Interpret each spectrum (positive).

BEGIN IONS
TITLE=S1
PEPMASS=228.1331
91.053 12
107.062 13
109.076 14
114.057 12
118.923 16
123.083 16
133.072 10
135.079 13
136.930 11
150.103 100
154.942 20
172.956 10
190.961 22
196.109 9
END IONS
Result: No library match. Formula: undetermined. Observed at 1.6 min.

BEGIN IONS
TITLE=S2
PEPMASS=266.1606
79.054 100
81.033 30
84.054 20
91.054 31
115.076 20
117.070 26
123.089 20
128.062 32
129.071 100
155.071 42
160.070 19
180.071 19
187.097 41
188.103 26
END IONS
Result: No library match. Tentative formulas, best first: C11H24NO6+ (score 0.26, explains 68%). Observed at 2.6 min.

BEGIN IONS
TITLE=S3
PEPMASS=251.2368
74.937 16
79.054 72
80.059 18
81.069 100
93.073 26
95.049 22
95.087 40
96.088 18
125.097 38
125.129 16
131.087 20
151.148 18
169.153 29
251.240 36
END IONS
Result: Composition C17H31O+; not identified further. Observed at 3.8 min.

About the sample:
Source: Mus musculus
MS platform: maXis
Run details: health: uninfected control; material: heart tissue
Project: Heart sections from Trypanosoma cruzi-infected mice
